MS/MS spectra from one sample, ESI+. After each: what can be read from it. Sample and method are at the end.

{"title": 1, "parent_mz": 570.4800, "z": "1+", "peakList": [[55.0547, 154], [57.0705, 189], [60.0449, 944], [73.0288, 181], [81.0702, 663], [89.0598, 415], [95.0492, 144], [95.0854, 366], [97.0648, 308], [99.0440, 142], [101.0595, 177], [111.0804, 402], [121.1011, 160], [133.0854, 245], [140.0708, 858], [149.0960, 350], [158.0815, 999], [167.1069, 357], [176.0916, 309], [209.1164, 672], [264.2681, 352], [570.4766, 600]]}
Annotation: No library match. No formula scored well. Low-mass fragments fit 121.1011 C9H13+, 95.0854 C7H11+, 89.0598 C4H9O2+, 81.0702 C6H9+, 73.0288 C3H5O2+, 60.0449 C2H6NO+, 57.0705 C4H9+, 55.0547 C4H7+. Eluted at 6.1 min.

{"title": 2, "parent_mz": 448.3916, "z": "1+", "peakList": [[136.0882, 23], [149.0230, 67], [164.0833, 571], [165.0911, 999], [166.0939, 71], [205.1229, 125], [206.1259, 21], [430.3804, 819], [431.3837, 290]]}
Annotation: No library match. Candidate ion formulas, none certain: C27H50N3O2+ (74% of fragment height). If right, neutral C27H49N3O2, [M+H]+. Assuming C27H50N3O2+: fragment formulas: 430.3804 C27H48N3O+, 205.1229 C13H17O2+, 165.0911 C10H13O2+. Losses from the precursor: H2O to 430.3804. Eluted at 6.1 min.

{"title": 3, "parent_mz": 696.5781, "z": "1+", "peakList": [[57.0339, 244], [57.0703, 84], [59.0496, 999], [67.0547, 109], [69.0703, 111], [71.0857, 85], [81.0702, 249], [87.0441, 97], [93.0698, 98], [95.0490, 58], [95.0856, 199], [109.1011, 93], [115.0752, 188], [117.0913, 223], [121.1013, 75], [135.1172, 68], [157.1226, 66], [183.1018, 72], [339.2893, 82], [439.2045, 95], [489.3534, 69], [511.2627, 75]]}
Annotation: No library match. Candidate ion formulas, none certain: C41H78NO7+ (89% of fragment height). Low-mass fragments fit 135.1172 C10H15+, 121.1013 C9H13+, 109.1011 C8H13+, 95.0856 C7H11+, 93.0698 C7H9+, 87.0441 C4H7O2+, 81.0702 C6H9+, 71.0857 C5H11+, 69.0703 C5H9+, 67.0547 C5H7+, 59.0496 C3H7O+, 57.0703 C4H9+, 57.0339 C3H5O+. Eluted at 6.2 min.

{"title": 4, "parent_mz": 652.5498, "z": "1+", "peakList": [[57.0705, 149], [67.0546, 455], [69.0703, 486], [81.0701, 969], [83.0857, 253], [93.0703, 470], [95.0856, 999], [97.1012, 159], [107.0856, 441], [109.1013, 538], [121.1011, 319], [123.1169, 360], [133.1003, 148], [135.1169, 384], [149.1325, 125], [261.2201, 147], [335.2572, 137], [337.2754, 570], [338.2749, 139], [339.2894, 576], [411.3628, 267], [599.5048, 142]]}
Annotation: Best ion formula, uncertain: C39H74NO6+. Eluted at 6.2 min.
Peak assignments: 57.0705: C4H9+ | 67.0546: C5H7+ | 69.0703: C5H9+ | 81.0701: C6H9+ | 83.0857: C6H11+ | 93.0703: C7H9+ | 95.0856: C7H11+ | 97.1012: C7H13+ | 107.0856: C8H11+ | 109.1013: C8H13+ | 121.1011: C9H13+ | 123.1169: C9H15+ | 133.1003: C10H13+ | 135.1169: C10H15+ | 149.1325: C11H17+ | 261.2201: C18H29O+ | 335.2572: C21H35O3+ | 337.2754: C21H37O3+ | 339.2894: C21H39O3+ | 599.5048: C39H67O4+ (loss of 2 H2O + NH3)

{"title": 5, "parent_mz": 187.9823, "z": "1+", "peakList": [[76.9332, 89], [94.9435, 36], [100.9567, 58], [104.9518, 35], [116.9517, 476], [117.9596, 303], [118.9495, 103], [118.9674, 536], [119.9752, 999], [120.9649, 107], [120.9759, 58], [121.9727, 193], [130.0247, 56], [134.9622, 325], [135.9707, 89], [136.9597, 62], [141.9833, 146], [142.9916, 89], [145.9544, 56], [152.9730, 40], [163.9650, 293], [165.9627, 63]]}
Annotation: Likely inorganic or metal-containing ion. Eluted at 6.2 min.

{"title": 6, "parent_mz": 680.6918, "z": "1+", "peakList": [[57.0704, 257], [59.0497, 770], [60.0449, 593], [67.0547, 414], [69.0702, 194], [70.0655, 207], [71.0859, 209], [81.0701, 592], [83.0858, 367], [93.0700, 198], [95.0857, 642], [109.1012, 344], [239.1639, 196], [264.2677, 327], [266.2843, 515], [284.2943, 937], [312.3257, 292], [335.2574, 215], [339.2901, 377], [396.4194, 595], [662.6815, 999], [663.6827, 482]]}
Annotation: A weak lead: Cer 44:0;O2, C44H89NO3, [M+H]+. Eluted at 6.2 min.
Peak assignments: 57.0704: C4H9+ | 59.0497: C3H7O+ | 60.0449: C2H6NO+ | 67.0547: C5H7+ | 69.0702: C5H9+ | 70.0655: C4H8N+ | 71.0859: C5H11+ | 81.0701: C6H9+ | 83.0858: C6H11+ | 93.0700: C7H9+ | 95.0857: C7H11+ | 109.1012: C8H13+ | 264.2677: C18H34N+ | 266.2843: C18H36N+ | 284.2943: C18H38NO+ | 312.3257: C20H42NO+ | 339.2901: C21H39O3+ | 396.4194: C26H54NO+ | 662.6815: C44H88NO2+ (loss of H2O)

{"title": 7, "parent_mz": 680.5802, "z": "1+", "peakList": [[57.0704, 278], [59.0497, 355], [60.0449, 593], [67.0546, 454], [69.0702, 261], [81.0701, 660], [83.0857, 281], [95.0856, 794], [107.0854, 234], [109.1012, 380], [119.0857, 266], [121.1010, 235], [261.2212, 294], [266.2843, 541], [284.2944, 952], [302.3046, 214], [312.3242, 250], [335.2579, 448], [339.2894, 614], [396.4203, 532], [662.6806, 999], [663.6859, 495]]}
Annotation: Best ion formula, uncertain: C39H79NNaO6+. This ion alone may not settle the call. Eluted at 6.2 min.
Peak assignments: 57.0704: C4H9+ | 59.0497: C3H7O+ | 60.0449: C2H6NO+ | 67.0546: C5H7+ | 69.0702: C5H9+ | 81.0701: C6H9+ | 83.0857: C6H11+ | 95.0856: C7H11+ | 107.0854: C8H11+ | 109.1012: C8H13+ | 119.0857: C9H11+ | 121.1010: C9H13+ | 261.2212: C18H29O+ | 266.2843: C18H36N+ | 284.2944: C18H38NO+ | 302.3046: C18H40NO2+ | 312.3242: C20H42NO+ | 396.4203: C26H54NO+

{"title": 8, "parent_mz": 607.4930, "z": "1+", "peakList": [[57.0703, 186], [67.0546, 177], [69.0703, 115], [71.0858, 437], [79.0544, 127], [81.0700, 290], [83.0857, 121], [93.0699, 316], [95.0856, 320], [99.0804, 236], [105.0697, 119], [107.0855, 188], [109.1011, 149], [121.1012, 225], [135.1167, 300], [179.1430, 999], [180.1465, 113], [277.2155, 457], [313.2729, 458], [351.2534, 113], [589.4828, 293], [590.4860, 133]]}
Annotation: Best ion formula, uncertain: C37H67O6+. Eluted at 6.3 min.
Peak assignments: 57.0703: C4H9+ | 67.0546: C5H7+ | 69.0703: C5H9+ | 71.0858: C5H11+ | 79.0544: C6H7+ | 81.0700: C6H9+ | 83.0857: C6H11+ | 93.0699: C7H9+ | 95.0856: C7H11+ | 99.0804: C6H11O+ | 105.0697: C8H9+ | 107.0855: C8H11+ | 109.1011: C8H13+ | 121.1012: C9H13+ | 135.1167: C10H15+ | 179.1430: C12H19O+ | 277.2155: C18H29O2+ | 313.2729: C19H37O3+ | 351.2534: C21H35O4+ | 589.4828: C37H65O5+ (loss of H2O)

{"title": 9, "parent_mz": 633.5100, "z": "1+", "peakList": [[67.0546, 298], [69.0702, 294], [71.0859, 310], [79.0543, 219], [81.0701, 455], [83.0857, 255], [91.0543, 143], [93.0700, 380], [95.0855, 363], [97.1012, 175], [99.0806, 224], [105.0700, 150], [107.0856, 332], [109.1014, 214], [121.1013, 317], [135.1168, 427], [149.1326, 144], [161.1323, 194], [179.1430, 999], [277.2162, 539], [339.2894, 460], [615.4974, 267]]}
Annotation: Best ion formula, uncertain: C39H69O6+. Eluted at 6.3 min.
Peak assignments: 67.0546: C5H7+ | 69.0702: C5H9+ | 71.0859: C5H11+ | 79.0543: C6H7+ | 81.0701: C6H9+ | 83.0857: C6H11+ | 91.0543: C7H7+ | 93.0700: C7H9+ | 95.0855: C7H11+ | 97.1012: C7H13+ | 99.0806: C6H11O+ | 105.0700: C8H9+ | 107.0856: C8H11+ | 109.1014: C8H13+ | 121.1013: C9H13+ | 135.1168: C10H15+ | 149.1326: C11H17+ | 161.1323: C12H17+ | 179.1430: C12H19O+ | 277.2162: C18H29O2+ | 339.2894: C21H39O3+ | 615.4974: C39H67O5+ (loss of H2O)

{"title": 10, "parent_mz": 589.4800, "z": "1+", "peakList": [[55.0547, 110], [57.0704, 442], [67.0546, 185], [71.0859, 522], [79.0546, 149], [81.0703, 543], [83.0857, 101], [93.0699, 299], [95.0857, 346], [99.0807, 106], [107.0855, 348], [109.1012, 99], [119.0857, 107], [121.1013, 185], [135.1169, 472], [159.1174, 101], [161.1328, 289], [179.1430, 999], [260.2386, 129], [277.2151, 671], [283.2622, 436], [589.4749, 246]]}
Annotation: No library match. Candidate ion formulas, none certain: C37H65O5+ (97% of fragment height). Low-mass fragments fit 161.1328 C12H17+, 159.1174 C12H15+, 135.1169 C10H15+, 121.1013 C9H13+, 119.0857 C9H11+, 109.1012 C8H13+, 107.0855 C8H11+, 95.0857 C7H11+, 93.0699 C7H9+, 83.0857 C6H11+, 81.0703 C6H9+, 79.0546 C6H7+, 71.0859 C5H11+, 67.0546 C5H7+, 57.0704 C4H9+, 55.0547 C4H7+. Eluted at 6.3 min.

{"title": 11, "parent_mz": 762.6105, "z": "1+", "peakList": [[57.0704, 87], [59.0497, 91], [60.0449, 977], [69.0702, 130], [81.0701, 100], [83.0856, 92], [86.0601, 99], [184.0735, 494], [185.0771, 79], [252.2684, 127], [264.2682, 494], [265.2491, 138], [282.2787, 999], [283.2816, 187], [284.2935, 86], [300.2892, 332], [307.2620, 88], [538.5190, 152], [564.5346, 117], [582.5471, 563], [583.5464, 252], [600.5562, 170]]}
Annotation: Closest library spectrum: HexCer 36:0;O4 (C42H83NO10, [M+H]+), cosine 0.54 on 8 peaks; too weak to name it. No formula scored well. Losses from the precursor: C6H10O5 to 600.5562, C6H12O6 to 582.5471. Low-mass fragments fit 86.0601 C4H8NO+, 83.0856 C6H11+, 81.0701 C6H9+, 69.0702 C5H9+, 60.0449 C2H6NO+, 59.0497 C3H7O+, 57.0704 C4H9+. Eluted at 6.3 min.

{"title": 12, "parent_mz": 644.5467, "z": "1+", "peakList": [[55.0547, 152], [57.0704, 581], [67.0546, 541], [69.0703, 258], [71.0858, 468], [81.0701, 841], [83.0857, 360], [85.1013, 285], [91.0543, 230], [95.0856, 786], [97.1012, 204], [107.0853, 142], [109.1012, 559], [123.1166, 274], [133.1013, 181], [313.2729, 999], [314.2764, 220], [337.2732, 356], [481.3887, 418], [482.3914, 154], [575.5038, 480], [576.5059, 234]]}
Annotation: Best ion formula, uncertain: C37H74NO7+. Eluted at 6.3 min.
Peak assignments: 55.0547: C4H7+ | 57.0704: C4H9+ | 67.0546: C5H7+ | 69.0703: C5H9+ | 71.0858: C5H11+ | 81.0701: C6H9+ | 83.0857: C6H11+ | 85.1013: C6H13+ | 91.0543: C7H7+ | 95.0856: C7H11+ | 97.1012: C7H13+ | 107.0853: C8H11+ | 109.1012: C8H13+ | 123.1166: C9H15+ | 133.1013: C10H13+ | 313.2729: C19H37O3+ | 337.2732: C21H37O3+

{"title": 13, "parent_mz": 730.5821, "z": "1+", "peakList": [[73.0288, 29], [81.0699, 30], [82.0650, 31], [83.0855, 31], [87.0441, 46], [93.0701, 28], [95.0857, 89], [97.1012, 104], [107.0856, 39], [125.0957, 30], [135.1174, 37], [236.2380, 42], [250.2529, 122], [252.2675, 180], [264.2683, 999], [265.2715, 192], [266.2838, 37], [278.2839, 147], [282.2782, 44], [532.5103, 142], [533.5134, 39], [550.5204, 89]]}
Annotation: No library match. Candidate ion formulas, none certain: C41H80NO9+ (93% of fragment height). If right, neutral C41H79NO9, [M+H]+. Assuming C41H80NO9+: fragments: 550.5204 C35H68NO3+, 532.5103 C35H66NO2+, 282.2782 C18H36NO+, 278.2839 C19H36N+, 264.2683 C18H34N+, 252.2675 C17H34N+, 250.2529 C17H32N+, 236.2380 C16H30N+, 97.1012 C7H13+, 95.0857 C7H11+, 87.0441 C4H7O2+. Eluted at 6.3 min.

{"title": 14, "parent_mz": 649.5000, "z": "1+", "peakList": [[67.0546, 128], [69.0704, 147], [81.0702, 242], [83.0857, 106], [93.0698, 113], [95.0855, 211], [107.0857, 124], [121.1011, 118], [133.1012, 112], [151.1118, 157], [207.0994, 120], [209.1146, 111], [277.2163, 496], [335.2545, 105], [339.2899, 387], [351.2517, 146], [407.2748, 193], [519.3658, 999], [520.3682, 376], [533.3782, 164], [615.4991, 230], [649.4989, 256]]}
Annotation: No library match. Candidate ion formulas, none certain: C37H70NaO7+ (93% of fragment height). Low-mass fragments fit 133.1012 C10H13+, 121.1011 C9H13+, 107.0857 C8H11+, 95.0855 C7H11+, 93.0698 C7H9+, 83.0857 C6H11+, 81.0702 C6H9+, 69.0704 C5H9+, 67.0546 C5H7+. Eluted at 6.4 min.

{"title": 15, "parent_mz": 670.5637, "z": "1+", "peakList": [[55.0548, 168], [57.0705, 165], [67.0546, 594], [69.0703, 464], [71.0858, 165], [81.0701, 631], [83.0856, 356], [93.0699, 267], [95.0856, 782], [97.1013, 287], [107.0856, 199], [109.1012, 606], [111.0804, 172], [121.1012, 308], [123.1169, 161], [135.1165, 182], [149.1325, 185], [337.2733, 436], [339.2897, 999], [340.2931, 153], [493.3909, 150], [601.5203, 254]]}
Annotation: Best ion formula, uncertain: C39H76NO7+. Eluted at 6.4 min.
Peak assignments: 55.0548: C4H7+ | 57.0705: C4H9+ | 67.0546: C5H7+ | 69.0703: C5H9+ | 71.0858: C5H11+ | 81.0701: C6H9+ | 83.0856: C6H11+ | 93.0699: C7H9+ | 95.0856: C7H11+ | 97.1013: C7H13+ | 107.0856: C8H11+ | 109.1012: C8H13+ | 111.0804: C7H11O+ | 121.1012: C9H13+ | 123.1169: C9H15+ | 135.1165: C10H15+ | 149.1325: C11H17+ | 337.2733: C21H37O3+ | 339.2897: C21H39O3+

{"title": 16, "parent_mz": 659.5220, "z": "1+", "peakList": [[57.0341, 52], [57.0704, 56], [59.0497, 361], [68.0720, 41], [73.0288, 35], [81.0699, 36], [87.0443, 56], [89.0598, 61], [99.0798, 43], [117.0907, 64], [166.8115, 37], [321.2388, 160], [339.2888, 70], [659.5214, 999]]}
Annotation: Best ion formula, uncertain: C39H72NaO6+. Eluted at 6.5 min.
Peak assignments: 57.0341: C3H5O+ | 57.0704: C4H9+ | 59.0497: C3H7O+ | 73.0288: C3H5O2+ | 81.0699: C6H9+ | 87.0443: C4H7O2+ | 99.0798: C6H11O+ | 117.0907: C6H13O2+ | 321.2388: C18H34NaO3+ | 659.5214: precursor

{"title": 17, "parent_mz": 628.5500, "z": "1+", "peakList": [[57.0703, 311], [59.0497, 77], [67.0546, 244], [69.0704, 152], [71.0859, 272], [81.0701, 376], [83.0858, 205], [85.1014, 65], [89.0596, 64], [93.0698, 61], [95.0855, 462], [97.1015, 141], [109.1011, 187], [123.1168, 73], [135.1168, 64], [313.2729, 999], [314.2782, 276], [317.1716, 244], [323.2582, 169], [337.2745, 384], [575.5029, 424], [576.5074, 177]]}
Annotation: Best ion formula, uncertain: C37H74NO6+. Eluted at 6.5 min.
Peak assignments: 57.0703: C4H9+ | 59.0497: C3H7O+ | 67.0546: C5H7+ | 69.0704: C5H9+ | 71.0859: C5H11+ | 81.0701: C6H9+ | 83.0858: C6H11+ | 85.1014: C6H13+ | 93.0698: C7H9+ | 95.0855: C7H11+ | 97.1015: C7H13+ | 109.1011: C8H13+ | 123.1168: C9H15+ | 135.1168: C10H15+ | 313.2729: C19H37O3+ | 323.2582: C20H35O3+ | 337.2745: C21H37O3+ | 575.5029: C37H67O4+ (loss of 2 H2O + NH3)

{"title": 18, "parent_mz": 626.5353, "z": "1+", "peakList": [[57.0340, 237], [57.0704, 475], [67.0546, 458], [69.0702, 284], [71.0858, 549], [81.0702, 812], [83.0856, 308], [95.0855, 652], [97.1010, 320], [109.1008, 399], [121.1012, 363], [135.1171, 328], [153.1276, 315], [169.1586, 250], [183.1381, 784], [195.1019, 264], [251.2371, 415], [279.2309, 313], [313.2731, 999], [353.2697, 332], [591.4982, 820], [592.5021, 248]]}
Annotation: Likely formula C37H68O6 ([M+NH4]+, ion C37H72NO6+). Likely class: Glycerolipids. Eluted at 6.5 min.
Peak assignments: 57.0340: C3H5O+ | 57.0704: C4H9+ | 67.0546: C5H7+ | 69.0702: C5H9+ | 71.0858: C5H11+ | 81.0702: C6H9+ | 83.0856: C6H11+ | 95.0855: C7H11+ | 97.1010: C7H13+ | 109.1008: C8H13+ | 121.1012: C9H13+ | 135.1171: C10H15+ | 153.1276: C10H17O+ | 169.1586: C11H21O+ | 183.1381: C11H19O2+ | 195.1019: C11H15O3+ | 251.2371: C17H31O+ | 279.2309: C18H31O2+ | 313.2731: C19H37O3+ | 353.2697: C21H37O4+ | 591.4982: C37H67O5+ (loss of H2O + NH3)

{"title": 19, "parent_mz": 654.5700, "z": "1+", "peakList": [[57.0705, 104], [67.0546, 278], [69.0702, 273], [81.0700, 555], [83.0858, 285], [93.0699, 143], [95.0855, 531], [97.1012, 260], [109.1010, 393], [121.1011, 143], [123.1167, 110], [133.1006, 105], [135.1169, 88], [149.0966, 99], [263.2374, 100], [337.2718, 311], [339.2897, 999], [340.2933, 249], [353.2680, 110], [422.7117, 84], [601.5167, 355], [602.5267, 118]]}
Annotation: Best ion formula, uncertain: C39H76NO6+. Eluted at 6.5 min.
Peak assignments: 57.0705: C4H9+ | 67.0546: C5H7+ | 69.0702: C5H9+ | 81.0700: C6H9+ | 83.0858: C6H11+ | 93.0699: C7H9+ | 95.0855: C7H11+ | 97.1012: C7H13+ | 109.1010: C8H13+ | 121.1011: C9H13+ | 123.1167: C9H15+ | 133.1006: C10H13+ | 135.1169: C10H15+ | 149.0966: C10H13O+ | 263.2374: C18H31O+ | 337.2718: C21H37O3+ | 339.2897: C21H39O3+ | 353.2680: C21H37O4+ | 601.5167: C39H69O4+ (loss of 2 H2O + NH3) | 602.5267: C39H70O4+•

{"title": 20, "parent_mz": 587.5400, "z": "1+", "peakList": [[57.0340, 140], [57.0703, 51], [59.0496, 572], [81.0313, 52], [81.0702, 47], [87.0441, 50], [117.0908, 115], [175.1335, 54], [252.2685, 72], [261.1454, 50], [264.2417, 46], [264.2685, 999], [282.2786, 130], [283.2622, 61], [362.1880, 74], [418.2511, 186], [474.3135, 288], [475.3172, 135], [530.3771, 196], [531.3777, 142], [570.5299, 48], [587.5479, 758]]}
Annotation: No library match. No formula scored well. Low-mass fragments fit 59.0496 C3H7O+, 57.0703 C4H9+, 57.0340 C3H5O+. Eluted at 6.6 min.

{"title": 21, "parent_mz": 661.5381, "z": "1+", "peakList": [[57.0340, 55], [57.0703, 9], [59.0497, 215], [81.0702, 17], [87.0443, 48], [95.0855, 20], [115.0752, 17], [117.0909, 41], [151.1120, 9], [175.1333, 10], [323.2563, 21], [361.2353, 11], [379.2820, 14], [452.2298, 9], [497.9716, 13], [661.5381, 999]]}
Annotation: Best ion formula, uncertain: C39H74NaO6+. Eluted at 6.8 min.
Peak assignments: 57.0340: C3H5O+ | 57.0703: C4H9+ | 59.0497: C3H7O+ | 81.0702: C6H9+ | 87.0443: C4H7O2+ | 95.0855: C7H11+ | 115.0752: C6H11O2+ | 117.0909: C6H13O2+ | 175.1333: C9H19O3+ | 661.5381: precursor

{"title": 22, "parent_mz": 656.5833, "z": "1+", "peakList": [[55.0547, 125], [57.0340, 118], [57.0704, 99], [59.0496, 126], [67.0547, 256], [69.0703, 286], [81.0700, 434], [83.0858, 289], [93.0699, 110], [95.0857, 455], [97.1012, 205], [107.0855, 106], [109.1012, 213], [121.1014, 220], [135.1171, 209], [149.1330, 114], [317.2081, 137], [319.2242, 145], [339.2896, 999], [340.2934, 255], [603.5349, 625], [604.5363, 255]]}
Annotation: Best ion formula, uncertain: C39H78NO6+. Eluted at 6.8 min.
Peak assignments: 55.0547: C4H7+ | 57.0340: C3H5O+ | 57.0704: C4H9+ | 59.0496: C3H7O+ | 67.0547: C5H7+ | 69.0703: C5H9+ | 81.0700: C6H9+ | 83.0858: C6H11+ | 93.0699: C7H9+ | 95.0857: C7H11+ | 97.1012: C7H13+ | 107.0855: C8H11+ | 109.1012: C8H13+ | 121.1014: C9H13+ | 135.1171: C10H15+ | 149.1330: C11H17+ | 339.2896: C21H39O3+ | 603.5349: C39H71O4+ (loss of 2 H2O + NH3)

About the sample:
Species: Homo sapiens
Instrument: Q Exactive
Material: feces
Method: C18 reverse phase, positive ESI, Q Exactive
Time: day 5
Extract: ethanol-water (9:1)
Tags: SEED, untargeted metabolomics, fecal
